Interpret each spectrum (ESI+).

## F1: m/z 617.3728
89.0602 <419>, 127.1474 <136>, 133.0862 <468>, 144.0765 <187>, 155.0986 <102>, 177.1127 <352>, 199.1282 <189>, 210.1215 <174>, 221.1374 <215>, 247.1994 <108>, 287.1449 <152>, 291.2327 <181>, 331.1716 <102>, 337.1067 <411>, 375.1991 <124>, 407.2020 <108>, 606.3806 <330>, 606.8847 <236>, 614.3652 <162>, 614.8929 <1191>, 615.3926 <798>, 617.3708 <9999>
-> Small ions: 144.0765 C5H10N3O2+, 133.0862 C6H13O3+, 127.1474 C9H19+, 89.0602 C4H9O2+. Commonly read as 133.0862 (polyethylene glycol unit), 89.0602 (polyethylene glycol unit), though other structures fit. Observed at 370 s.

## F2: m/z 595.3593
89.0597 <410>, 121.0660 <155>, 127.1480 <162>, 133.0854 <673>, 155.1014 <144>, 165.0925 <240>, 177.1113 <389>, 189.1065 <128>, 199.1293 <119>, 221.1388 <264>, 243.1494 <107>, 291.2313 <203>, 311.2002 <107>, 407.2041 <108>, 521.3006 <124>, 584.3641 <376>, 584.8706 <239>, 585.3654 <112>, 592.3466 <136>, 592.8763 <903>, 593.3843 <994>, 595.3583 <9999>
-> Small ions: 127.1480 C9H19+, 89.0597 C4H9O2+. Commonly read as 89.0597 (polyethylene glycol unit), though other structures fit. Observed at 371 s.

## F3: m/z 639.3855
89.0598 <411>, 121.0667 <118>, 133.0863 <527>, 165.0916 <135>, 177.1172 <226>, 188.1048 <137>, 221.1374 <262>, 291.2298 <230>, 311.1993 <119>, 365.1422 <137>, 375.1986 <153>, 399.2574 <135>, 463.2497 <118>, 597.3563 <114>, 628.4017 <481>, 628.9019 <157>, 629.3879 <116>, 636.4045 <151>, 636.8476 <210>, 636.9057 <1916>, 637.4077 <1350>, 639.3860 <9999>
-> Small ions: 133.0863 C6H13O3+, 89.0598 C4H9O2+. Commonly read as 133.0863 (polyethylene glycol unit), 89.0598 (polyethylene glycol unit), though other structures fit. Observed at 371 s.

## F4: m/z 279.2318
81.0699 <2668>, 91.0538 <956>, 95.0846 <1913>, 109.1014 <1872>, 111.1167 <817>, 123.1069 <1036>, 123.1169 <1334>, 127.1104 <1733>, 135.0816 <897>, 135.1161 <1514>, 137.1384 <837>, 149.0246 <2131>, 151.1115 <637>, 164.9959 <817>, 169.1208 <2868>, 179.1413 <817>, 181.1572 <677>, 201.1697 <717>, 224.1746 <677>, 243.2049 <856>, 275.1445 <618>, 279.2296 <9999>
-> Small ions: 135.1161 C10H15+, 123.1169 C9H15+, 111.1167 C8H15+, 109.1014 C8H13+, 91.0538 C7H7+, 81.0699 C6H9+. Commonly read as 91.0538 (benzyl or tropylium), though other structures fit. Observed at 373 s.

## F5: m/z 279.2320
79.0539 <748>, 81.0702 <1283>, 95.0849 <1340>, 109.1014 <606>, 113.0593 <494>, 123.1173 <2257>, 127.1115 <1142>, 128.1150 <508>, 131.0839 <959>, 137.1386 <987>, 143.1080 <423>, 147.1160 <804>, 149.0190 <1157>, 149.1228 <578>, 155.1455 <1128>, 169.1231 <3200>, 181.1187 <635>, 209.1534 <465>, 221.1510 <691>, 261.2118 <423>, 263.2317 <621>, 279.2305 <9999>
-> Composition C18H31O2+; not identified further. Observed at 374 s.

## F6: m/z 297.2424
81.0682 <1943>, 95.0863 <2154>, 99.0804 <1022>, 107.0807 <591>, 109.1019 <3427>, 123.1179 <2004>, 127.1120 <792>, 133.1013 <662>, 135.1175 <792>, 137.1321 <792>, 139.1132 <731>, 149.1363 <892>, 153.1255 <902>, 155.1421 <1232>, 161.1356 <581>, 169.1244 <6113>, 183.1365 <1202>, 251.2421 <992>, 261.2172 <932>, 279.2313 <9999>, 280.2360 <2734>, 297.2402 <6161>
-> Mass differences fit H2O to 279.2313. Small ions: 137.1321 C10H17+, 135.1175 C10H15+, 127.1120 C8H15O+, 109.1019 C8H13+, 95.0863 C7H11+. Observed at 375 s.

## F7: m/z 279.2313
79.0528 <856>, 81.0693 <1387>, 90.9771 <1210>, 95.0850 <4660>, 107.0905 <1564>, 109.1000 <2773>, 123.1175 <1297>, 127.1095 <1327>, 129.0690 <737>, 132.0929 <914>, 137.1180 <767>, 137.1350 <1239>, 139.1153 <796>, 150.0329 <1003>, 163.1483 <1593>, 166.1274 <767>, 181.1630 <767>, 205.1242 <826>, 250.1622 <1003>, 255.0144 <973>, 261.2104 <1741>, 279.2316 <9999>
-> Composition C18H31O2+; not identified further. Observed at 375 s.

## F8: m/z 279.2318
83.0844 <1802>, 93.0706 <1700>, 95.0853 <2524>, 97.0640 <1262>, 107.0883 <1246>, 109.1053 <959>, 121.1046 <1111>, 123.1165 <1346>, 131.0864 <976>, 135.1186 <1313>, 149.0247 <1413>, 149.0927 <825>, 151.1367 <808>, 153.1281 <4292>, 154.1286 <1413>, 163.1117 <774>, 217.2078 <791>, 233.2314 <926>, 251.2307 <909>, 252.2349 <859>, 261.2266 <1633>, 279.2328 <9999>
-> Composition C18H31O2+; not identified further. Observed at 378 s.

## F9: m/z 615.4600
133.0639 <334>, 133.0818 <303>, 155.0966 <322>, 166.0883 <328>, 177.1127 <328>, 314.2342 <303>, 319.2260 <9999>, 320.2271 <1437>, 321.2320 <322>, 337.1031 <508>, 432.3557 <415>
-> Composition C36H64NaO6+; not identified further. A better scan would help confirm this. Observed at 378 s.

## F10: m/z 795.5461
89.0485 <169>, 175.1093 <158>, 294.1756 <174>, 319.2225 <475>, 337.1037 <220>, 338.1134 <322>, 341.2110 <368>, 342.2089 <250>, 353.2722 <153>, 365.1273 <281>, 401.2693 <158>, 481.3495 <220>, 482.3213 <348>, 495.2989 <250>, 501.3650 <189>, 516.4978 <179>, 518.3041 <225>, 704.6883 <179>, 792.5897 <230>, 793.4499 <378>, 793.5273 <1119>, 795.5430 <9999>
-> Ion formula probably C39H80NaO14+. Another ion of the same compound would help confirm this. Observed at 378 s.

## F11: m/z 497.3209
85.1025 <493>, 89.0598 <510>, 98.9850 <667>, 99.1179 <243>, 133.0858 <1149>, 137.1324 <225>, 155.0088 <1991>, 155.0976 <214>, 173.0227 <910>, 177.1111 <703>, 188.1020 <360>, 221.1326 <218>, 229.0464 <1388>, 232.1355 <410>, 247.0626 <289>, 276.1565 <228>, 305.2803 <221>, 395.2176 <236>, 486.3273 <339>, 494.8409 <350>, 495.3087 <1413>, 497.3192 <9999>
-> Small ions: 137.1324 C10H17+, 89.0598 C4H9O2+. Commonly read as 89.0598 (polyethylene glycol unit), though other structures fit. Observed at 379 s.

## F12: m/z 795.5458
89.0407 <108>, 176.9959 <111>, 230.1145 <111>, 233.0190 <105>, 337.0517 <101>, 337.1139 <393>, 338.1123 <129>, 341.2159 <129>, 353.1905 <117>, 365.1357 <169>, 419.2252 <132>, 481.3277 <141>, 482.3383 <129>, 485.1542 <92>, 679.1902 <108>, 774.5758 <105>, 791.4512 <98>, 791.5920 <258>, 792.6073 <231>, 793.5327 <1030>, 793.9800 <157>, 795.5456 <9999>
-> Ion formula probably C39H80NaO14+. Another ion of the same compound would help confirm this. Observed at 379 s.

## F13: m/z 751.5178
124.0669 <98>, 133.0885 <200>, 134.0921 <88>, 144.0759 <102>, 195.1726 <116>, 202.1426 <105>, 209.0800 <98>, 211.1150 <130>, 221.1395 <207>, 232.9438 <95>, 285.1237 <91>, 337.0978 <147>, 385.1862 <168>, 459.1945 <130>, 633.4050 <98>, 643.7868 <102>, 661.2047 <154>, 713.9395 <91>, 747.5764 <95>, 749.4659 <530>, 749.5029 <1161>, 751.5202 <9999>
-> Ion formula probably C37H76NaO13+. Another ion of the same compound would help confirm this. Observed at 379 s.

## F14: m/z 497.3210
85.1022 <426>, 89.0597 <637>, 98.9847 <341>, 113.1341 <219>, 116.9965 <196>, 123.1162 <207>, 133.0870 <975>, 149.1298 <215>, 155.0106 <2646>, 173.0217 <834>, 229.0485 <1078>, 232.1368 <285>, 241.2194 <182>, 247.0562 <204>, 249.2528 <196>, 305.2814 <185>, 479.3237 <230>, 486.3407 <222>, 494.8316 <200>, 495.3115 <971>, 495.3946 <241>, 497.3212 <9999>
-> Small ions: 133.0870 C6H13O3+, 123.1162 C9H15+, 89.0597 C4H9O2+, 85.1022 C6H13+. Commonly read as 133.0870 (polyethylene glycol unit), 89.0597 (polyethylene glycol unit), though other structures fit. Ranked ion formulas (unconfirmed): C24H50O8P+ (score 0.15, explains 65%). Observed at 380 s.

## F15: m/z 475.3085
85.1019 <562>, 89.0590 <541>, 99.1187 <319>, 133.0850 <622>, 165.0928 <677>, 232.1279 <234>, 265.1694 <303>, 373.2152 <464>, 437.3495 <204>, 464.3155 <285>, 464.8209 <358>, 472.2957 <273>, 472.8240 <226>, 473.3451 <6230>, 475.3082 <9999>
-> Small ions: 89.0590 C4H9O2+, 85.1019 C6H13+. Observed at 380 s.

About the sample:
Species: Homo sapiens
Mass spectrometer: maXis
Material: feces
Study: Danone fermentation study
Accession: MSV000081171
